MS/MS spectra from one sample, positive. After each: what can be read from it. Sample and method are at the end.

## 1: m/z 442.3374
{"data": [[85.0253,11],[117.0884,11],[121.1066,9],[140.1429,10],[145.0646,9,"C10H9O+"],[148.9762,11],[199.0761,9],[223.1712,11],[232.0415,8],[233.1747,9,"C12H25O4+"],[266.1241,9],[275.0506,10],[287.0797,9],[311.0861,8],[313.0598,9],[352.9714,8],[354.9018,9],[391.0287,9],[425.3070,100,"C21H45O8+ loss of NH3"],[426.3205,18],[431.4574,8],[442.3371,12,"C21H48NO8+ precursor"]]}
Call: Tentative composition C21H48NO8+. Another ion of the same compound would help confirm this. Estimated probability 0.66. RT = 4.4 min

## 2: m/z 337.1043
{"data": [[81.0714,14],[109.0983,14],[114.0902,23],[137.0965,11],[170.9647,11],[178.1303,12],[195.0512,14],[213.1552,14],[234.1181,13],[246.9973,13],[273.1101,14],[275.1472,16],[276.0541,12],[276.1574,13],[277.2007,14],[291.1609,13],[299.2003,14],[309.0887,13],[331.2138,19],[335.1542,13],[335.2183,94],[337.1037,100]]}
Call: Tentative composition C18H18NaO5+. This spectrum alone may not be enough to confirm it. Much of the strong signal is not assigned to this ion. RT = 4.4 min

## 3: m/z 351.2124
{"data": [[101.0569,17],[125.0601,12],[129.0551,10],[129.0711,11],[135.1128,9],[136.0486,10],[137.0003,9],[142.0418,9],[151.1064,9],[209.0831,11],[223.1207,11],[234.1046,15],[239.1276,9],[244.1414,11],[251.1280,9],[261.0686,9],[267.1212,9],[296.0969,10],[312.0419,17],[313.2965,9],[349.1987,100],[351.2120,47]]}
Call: Small ions: 151.1064 C5H15N2O3+. Tentative formulas, best first: C15H31N2O7+, score 0.09. RT = 4.5 min

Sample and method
Instrument: maXis
Run type: blank
Title: CalTech murine model autism study
